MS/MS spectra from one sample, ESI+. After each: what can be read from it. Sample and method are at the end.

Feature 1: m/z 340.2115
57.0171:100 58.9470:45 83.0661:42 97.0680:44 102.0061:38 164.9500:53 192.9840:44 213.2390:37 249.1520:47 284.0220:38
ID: Tentative composition C18H30NO5+. This scan alone may not settle the call. tR 2883 s.

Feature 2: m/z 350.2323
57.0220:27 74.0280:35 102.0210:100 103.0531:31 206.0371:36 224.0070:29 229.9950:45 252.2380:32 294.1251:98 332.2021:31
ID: Tentative composition C20H32NO4+. This scan alone may not settle the call. Much of the strong signal is not assigned to this ion. tR 2883 s.

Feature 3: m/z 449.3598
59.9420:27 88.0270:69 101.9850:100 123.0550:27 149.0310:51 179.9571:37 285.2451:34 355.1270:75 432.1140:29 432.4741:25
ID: Tentative composition C26H50NaO4+. This ion alone may not settle the call. Much of the strong signal is not assigned to this ion. tR 2883 s.

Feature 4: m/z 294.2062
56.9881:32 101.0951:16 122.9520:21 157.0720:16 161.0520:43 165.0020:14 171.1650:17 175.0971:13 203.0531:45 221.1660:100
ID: Tentative composition C17H28NO3+. Much of the strong signal is not assigned to this ion. tR 2883 s.

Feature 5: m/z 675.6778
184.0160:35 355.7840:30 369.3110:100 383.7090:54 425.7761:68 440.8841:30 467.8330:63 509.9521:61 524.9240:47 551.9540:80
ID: Reads as inorganic or metal-containing ion. tR 2885 s.

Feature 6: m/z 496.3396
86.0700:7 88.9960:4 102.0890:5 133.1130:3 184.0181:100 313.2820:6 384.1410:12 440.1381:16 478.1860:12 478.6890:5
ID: The ion is C24H51NO7P+. This scan alone may not settle the call. Much of the strong signal is not assigned to this ion. tR 2885 s.

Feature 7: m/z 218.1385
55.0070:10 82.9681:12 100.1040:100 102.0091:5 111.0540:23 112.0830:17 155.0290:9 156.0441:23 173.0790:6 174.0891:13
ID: Tentative composition C10H20NO4+. Much of the strong signal is not assigned to this ion. tR 2885 s.

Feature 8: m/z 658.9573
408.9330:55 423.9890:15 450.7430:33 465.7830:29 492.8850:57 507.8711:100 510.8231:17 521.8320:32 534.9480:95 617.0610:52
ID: Reads as inorganic or metal-containing ion. tR 2885 s.

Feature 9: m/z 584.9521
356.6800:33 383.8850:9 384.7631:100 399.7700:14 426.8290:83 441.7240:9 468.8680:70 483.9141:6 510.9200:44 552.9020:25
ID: Reads as inorganic or metal-containing ion. tR 2885 s.

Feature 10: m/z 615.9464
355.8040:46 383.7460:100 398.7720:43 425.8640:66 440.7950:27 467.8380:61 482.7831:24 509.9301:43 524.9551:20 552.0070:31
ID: Reads as inorganic or metal-containing ion. tR 2886 s.

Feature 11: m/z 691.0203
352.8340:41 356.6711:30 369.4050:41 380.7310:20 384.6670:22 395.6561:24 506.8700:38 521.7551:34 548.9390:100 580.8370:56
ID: Reads as inorganic or metal-containing ion. tR 2886 s.

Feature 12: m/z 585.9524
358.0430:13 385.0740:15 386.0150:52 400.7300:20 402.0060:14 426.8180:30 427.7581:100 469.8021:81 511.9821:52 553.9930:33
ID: Reads as inorganic or metal-containing ion. tR 2888 s.

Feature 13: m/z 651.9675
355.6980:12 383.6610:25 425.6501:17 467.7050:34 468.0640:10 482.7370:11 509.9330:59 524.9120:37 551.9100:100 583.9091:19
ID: Reads as inorganic or metal-containing ion. tR 2888 s.

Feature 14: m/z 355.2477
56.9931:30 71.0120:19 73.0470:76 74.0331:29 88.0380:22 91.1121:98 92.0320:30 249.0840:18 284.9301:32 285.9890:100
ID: Tentative composition C20H35O5+. Much of the strong signal is not assigned to this ion. tR 2889 s.

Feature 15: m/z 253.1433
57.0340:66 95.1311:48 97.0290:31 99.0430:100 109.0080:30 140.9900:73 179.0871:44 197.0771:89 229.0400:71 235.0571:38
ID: Peaks explained: 99.0430 C5H7O2+, 57.0340 C3H5O+. Tentative composition C14H21O4+. Much of the strong signal is not assigned to this ion. tR 2890 s.

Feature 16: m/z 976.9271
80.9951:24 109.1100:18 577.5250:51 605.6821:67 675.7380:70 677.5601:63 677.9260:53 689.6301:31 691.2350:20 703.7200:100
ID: Tentative composition C62H122NO6+. tR 2891 s.

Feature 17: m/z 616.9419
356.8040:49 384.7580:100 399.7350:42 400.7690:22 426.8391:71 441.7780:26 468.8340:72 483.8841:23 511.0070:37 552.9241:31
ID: Reads as inorganic or metal-containing ion. tR 2892 s.

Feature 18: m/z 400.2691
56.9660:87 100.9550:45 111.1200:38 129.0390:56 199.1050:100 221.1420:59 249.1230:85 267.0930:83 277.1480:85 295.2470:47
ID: Tentative composition C21H38NO6+. This scan alone may not settle the call. Much of the strong signal is not assigned to this ion. tR 2892 s.

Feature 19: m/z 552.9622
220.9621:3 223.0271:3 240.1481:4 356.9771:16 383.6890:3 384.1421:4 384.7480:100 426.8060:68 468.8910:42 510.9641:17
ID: Reads as inorganic or metal-containing ion. tR 2892 s.

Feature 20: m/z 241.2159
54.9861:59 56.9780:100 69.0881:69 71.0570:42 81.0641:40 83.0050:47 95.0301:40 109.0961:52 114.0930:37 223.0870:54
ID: Formula: undetermined. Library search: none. tR 2892 s.

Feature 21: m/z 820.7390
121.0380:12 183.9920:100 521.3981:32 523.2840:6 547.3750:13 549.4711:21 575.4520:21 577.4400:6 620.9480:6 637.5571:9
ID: Tentative composition C51H98NO6+. Much of the strong signal is not assigned to this ion. tR 2893 s.

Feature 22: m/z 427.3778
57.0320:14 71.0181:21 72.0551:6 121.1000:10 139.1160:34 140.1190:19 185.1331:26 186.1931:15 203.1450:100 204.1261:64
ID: The ion is C26H51O4+. This scan alone may not settle the call. tR 2896 s.

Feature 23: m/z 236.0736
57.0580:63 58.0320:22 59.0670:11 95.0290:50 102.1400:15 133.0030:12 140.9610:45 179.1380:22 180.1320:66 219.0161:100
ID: Formula: undetermined. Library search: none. tR 2896 s.

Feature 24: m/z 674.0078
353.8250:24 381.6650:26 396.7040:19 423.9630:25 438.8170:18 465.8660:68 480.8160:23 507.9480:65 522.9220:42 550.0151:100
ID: Reads as inorganic or metal-containing ion. tR 2896 s.

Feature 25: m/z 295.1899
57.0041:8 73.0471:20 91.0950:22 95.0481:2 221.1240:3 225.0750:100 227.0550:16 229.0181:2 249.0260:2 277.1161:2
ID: Reads as siloxane background ion. This scan alone may not settle the call. tR 2897 s.

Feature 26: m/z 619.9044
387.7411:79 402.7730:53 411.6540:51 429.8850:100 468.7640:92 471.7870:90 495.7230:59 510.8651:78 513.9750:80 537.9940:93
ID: Reads as inorganic or metal-containing ion. tR 2897 s.

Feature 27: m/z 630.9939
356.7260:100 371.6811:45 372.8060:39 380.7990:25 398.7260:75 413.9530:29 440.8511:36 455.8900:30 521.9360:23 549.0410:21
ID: Reads as inorganic or metal-containing ion. tR 2897 s.

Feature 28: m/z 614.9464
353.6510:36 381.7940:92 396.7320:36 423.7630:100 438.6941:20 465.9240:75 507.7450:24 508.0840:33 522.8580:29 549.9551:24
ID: Reads as inorganic or metal-containing ion. tR 2897 s.

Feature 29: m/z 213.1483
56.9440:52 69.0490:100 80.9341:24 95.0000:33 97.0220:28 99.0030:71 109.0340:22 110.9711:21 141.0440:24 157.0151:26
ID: Formula: undetermined. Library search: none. tR 2897 s.

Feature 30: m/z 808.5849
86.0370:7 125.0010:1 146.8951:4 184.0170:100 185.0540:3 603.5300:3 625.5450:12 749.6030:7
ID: Tentative composition C46H83NO8P+. This scan alone may not settle the call. tR 2898 s.

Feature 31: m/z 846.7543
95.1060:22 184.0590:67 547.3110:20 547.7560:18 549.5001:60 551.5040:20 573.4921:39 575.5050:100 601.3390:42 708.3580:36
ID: The ion is C53H100NO6+. tR 2898 s.

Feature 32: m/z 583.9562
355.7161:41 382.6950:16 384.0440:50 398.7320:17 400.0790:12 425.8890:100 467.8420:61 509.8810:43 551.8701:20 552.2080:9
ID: Reads as inorganic or metal-containing ion. tR 2898 s.

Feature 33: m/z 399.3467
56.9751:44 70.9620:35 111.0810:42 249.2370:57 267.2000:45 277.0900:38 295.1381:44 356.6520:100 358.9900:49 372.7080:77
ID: Tentative composition C24H47O4+. Much of the strong signal is not assigned to this ion. tR 2898 s.

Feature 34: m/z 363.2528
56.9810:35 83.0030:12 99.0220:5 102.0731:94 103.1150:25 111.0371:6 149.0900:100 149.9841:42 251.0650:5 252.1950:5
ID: The ion is C22H35O4+. This scan alone may not settle the call. Much of the strong signal is not assigned to this ion. tR 2899 s.

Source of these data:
Source: Homo sapiens
Acquired on: Orbitrap Eclipse
Preparation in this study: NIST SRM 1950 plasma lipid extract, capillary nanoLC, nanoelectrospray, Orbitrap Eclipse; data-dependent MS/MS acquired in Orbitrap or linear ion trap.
Method: MS/MS in quadrupole linear ion trap
Material: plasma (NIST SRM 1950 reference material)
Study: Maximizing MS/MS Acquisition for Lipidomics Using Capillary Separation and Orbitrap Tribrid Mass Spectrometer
